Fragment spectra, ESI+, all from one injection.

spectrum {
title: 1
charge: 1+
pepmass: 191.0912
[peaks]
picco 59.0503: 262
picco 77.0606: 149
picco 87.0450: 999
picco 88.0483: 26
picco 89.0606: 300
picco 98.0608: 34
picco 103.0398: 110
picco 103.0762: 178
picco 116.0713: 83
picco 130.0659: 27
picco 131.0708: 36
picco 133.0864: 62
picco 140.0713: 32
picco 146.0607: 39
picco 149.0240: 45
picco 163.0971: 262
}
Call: Fragments with one fitting formula: 133.0864 C6H13O3+, 116.0713 C5H10NO2+, 103.0762 C5H11O2+, 103.0398 C4H7O3+, 89.0606 C4H9O2+, 87.0450 C4H7O2+, 77.0606 C3H9O2+. Elutes at 6.4 min.

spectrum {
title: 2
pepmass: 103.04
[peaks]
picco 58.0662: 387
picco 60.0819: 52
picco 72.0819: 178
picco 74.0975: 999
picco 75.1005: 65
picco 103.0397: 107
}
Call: Not annotated. Elutes at 6.4 min.

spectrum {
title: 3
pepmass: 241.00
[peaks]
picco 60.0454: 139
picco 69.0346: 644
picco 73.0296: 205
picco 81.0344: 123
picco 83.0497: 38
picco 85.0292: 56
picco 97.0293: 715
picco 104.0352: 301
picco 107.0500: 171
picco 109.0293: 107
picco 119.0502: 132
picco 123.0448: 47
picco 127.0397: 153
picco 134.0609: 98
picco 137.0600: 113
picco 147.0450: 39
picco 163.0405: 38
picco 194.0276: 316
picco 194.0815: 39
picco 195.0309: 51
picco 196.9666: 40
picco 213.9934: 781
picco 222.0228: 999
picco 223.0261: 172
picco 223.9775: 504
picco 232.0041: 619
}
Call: Fragments with one fitting formula: 109.0293 C6H5O2+, 97.0293 C5H5O2+, 85.0292 C4H5O2+, 81.0344 C5H5O+, 69.0346 C4H5O+. Elutes at 6.4 min.

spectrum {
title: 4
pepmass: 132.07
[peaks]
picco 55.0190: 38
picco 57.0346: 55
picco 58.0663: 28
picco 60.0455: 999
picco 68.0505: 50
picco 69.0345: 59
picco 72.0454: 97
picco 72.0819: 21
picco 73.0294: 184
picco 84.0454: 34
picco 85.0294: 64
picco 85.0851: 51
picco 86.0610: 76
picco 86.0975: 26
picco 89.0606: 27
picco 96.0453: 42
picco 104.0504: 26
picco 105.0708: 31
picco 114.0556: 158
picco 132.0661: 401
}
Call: Unknown. Elutes at 6.5 min.

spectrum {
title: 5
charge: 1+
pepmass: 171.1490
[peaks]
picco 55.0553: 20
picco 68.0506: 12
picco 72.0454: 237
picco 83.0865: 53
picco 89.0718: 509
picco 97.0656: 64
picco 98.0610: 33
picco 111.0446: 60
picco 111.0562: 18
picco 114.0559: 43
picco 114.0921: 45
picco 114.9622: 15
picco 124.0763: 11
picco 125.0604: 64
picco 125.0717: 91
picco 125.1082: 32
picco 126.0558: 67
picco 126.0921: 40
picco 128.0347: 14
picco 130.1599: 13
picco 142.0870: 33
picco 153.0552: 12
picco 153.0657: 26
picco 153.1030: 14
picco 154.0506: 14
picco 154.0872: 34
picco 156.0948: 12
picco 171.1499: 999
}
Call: Fragments with one fitting formula: 126.0921 C7H12NO+, 125.1082 C7H13N2+, 114.0921 C6H12NO+, 98.0610 C5H8NO+, 97.0656 C6H9O+, 89.0718 C3H9N2O+, 83.0865 C6H11+, 72.0454 C3H6NO+. Elutes at 6.4 min.

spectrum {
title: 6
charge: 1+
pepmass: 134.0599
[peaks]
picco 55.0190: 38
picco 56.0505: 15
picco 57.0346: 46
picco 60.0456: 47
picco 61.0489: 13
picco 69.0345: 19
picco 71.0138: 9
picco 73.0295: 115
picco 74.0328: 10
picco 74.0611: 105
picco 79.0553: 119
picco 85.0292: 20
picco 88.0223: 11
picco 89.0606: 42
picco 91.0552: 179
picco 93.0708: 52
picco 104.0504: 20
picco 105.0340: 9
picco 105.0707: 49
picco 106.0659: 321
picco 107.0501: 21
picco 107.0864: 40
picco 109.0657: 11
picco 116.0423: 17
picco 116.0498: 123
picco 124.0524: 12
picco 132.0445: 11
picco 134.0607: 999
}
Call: Fragments with one fitting formula: 116.0498 C8H6N+, 107.0501 C7H7O+, 106.0659 C7H8N+, 104.0504 C7H6N+, 91.0552 C7H7+, 89.0606 C4H9O2+, 79.0553 C6H7+, 73.0295 C3H5O2+, 69.0345 C4H5O+. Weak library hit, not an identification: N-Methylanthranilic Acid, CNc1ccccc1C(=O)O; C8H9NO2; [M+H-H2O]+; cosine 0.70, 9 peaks. Elutes at 6.4 min.

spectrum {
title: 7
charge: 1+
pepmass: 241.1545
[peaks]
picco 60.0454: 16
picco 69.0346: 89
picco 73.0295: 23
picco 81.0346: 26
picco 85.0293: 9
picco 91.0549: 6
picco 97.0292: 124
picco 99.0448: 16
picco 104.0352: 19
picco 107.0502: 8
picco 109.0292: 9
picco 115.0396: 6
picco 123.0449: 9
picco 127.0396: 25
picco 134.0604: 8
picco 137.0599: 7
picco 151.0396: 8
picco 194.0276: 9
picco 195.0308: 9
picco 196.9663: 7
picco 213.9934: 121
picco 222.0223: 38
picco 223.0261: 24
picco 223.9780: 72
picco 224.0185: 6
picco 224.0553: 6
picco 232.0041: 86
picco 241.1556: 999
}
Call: Fragments with one fitting formula: 127.0396 C6H7O3+, 123.0449 C7H7O2+, 109.0292 C6H5O2+, 107.0502 C7H7O+, 104.0352 C3H6NO3+, 99.0448 C5H7O2+, 97.0292 C5H5O2+, 91.0549 C7H7+, 85.0293 C4H5O2+, 81.0346 C5H5O+, 73.0295 C3H5O2+, 60.0454 C2H6NO+. Elutes at 6.4 min.

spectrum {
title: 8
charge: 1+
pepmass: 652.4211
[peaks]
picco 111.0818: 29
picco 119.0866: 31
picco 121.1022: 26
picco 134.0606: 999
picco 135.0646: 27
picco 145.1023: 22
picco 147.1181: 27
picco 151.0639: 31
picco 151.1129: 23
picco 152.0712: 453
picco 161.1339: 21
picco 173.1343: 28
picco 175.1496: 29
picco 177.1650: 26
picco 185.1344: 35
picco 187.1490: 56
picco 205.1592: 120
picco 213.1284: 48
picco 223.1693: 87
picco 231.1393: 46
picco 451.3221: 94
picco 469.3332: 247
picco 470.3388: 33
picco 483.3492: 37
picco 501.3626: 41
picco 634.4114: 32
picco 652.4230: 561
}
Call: Fragments with one fitting formula: 152.0712 C8H10NO2+. Elutes at 6.4 min.

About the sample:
Species: Nocardioides_sp
Acquired on: Q Exactive
Preparation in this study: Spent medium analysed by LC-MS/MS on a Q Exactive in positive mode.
Sample metadata: strain: URHA0020; treatment: bacterial isolate incubation in plant exudates; method: Q Exactive, positive mode, LC-MS/MS; material: spent medium
Dataset: Avena isolates exudates uptake
MassIVE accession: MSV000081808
